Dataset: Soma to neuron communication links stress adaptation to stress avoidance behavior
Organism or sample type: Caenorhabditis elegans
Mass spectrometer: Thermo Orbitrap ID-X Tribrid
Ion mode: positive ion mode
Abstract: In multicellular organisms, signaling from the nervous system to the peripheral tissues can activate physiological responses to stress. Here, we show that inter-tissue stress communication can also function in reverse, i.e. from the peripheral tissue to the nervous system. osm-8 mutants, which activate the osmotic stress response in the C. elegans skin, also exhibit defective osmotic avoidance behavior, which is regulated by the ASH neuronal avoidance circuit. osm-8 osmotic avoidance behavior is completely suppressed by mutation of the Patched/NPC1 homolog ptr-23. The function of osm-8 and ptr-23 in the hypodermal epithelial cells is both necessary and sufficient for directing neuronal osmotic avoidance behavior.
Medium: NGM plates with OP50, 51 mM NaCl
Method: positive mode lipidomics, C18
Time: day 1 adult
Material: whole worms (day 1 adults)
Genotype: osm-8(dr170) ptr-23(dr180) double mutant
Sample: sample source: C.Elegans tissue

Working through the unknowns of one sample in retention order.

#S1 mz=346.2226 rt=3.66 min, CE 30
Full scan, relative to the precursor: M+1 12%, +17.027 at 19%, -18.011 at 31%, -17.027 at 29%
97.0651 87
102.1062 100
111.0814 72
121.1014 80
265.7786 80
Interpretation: Ion formula C17H32NO6+; adduct and structure open. A better scan would help confirm this.

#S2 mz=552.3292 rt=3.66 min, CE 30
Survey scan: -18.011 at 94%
85.0280 13 = C4H5O2+
88.1118 16 = C5H14N+
213.8448 13
294.3478 11
411.3100 100 = C24H43O5+
Interpretation: Best ion formula, uncertain: C26H51NO9P+. This ion alone may not settle the call.

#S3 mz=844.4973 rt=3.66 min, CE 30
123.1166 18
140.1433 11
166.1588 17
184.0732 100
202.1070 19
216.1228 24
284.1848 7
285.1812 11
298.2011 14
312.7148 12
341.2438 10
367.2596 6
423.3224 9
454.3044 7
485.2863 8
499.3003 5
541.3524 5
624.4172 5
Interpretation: Low-mass fragments fit 166.1588 C11H20N+, 140.1433 C9H18N+, 123.1166 C9H15+. No formula scored well. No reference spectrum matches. The spectrum may be mixed.

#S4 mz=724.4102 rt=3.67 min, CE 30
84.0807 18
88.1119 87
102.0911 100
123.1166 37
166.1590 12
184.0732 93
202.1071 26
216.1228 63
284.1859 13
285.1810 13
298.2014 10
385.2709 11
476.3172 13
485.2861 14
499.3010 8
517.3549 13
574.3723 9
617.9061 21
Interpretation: Low-mass fragments fit 166.1590 C11H20N+, 123.1166 C9H15+, 102.0911 C5H12NO+, 88.1119 C5H14N+, 84.0807 C5H10N+. No formula scored well. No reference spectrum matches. The spectrum may be mixed.

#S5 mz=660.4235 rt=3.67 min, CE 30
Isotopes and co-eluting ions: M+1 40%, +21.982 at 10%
86.0963 3
184.0732 100 = C5H15NO4P+
660.4244 6 = precursor
Interpretation: Tentatively the lipid PS 28:1 (C34H64NO10P, [M+H-H2O]+). A better scan would help confirm this.

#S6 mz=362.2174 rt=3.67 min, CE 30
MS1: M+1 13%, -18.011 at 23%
97.0647 100 = C6H9O+
99.0443 62 = C5H7O2+
101.0594 68 = C5H9O2+
102.0917 45
113.0599 60 = C6H9O2+
123.0795 48 = C8H11O+
123.1165 55 = C9H15+
143.0942 69
154.0988 35
202.9871 35
244.1551 36
256.2424 40
Interpretation: Best ion formula, uncertain: C17H32NO7+. A better scan would help confirm this.

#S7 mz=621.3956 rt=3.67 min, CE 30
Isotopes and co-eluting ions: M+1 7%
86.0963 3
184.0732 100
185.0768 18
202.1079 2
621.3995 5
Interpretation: Ion formula C31H59NO9P+; adduct and structure open. Likely class: Glycerophospholipids. The selected precursor is its M+1 isotope peak.

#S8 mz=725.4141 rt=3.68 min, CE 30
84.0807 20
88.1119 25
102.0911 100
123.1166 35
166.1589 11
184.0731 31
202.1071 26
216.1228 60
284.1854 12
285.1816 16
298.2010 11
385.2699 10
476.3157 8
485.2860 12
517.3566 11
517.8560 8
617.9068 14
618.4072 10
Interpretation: Low-mass fragments fit 166.1589 C11H20N+, 123.1166 C9H15+, 102.0911 C5H12NO+, 88.1119 C5H14N+, 84.0807 C5H10N+. Formula candidates: C42H58N2NaO7+, score 0.26. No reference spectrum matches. The spectrum may be mixed.

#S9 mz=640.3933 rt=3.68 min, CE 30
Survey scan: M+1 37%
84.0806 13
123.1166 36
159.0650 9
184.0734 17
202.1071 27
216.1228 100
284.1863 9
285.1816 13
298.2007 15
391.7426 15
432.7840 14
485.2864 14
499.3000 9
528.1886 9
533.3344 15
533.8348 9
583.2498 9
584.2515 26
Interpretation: Low-mass fragments fit 159.0650 C7H11O4+, 123.1166 C9H15+, 84.0806 C5H10N+. No formula scored well. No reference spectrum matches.

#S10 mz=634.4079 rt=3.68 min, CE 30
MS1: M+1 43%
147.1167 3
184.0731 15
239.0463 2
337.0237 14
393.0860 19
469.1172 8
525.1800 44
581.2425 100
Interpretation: Best ion formula, uncertain: C32H61NO9P+. A better scan would help confirm this. Some main peaks are unassigned, so the spectrum may be mixed.

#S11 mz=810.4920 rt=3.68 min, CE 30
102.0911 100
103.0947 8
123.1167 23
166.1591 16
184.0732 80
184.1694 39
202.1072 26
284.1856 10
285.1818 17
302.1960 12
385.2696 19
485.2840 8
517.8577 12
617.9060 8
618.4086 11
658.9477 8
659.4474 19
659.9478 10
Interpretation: Low-mass fragments fit 166.1591 C11H20N+, 123.1167 C9H15+, 102.0911 C5H12NO+. No formula scored well. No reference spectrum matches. The spectrum may be mixed.

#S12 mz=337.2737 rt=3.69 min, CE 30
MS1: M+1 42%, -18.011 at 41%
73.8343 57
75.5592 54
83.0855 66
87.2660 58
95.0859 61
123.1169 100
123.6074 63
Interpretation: Ion formula C21H37O3+; adduct and structure open. Possibly formed in the source. Some main peaks are unassigned, so the spectrum may be mixed.

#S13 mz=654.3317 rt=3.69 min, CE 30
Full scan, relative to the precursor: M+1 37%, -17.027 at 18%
337.0238 4 = C11H15O8P2+
393.0863 8 = C15H23O8P2+
469.1189 3
525.1801 27 = C25H35O8P2+
581.2428 100 = C29H43O8P2+ (loss of C4H11N)
582.2462 7
637.3052 55 = C33H51O8P2+ (loss of NH3)
638.3090 4
Interpretation: Tentatively CC(C)(C)c1ccc(OP2(=O)OCC3(CO2)COP(=O)(Oc2ccc(C(C)(C)C)cc2C(C)(C)C)OC3)c(C(C)(C)C)c1 or a related isomer (C33H50O8P2, [M+NH4]+). A better scan would help confirm this.
Candidates for C33H50O8P2 [M+NH4]+, with the chance of each: CC(C)(C)c1ccc(OP2(=O)OCC3(CO2)COP(=O)(Oc2ccc(C(C)(C)C)cc2C(C)(C)C)OC3)c(C(C)(C)C)c1 (36%) | CC(C)(C)c1cccc(C(C)(C)C)c1OP1(=O)OCC2(CO1)COP(=O)(Oc1c(C(C)(C)C)cccc1C(C)(C)C)OC2 (in silico) (5%) | not listed (59%)

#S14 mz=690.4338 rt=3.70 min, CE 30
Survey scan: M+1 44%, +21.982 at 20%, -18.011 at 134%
86.0962 4
184.0732 100 = C5H15NO4P+
185.0771 2
690.4349 5 = precursor
Interpretation: Tentatively the lipid PS 29:2 (C35H64NO10P, [M+H]+).

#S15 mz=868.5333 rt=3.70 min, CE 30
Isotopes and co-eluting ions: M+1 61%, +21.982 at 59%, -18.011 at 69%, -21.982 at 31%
124.9996 2
184.0732 100 = C5H15NO4P+
185.0768 2
822.4885 3
868.5348 4 = precursor
Interpretation: Best ion formula, uncertain: C46H79NO12P+.
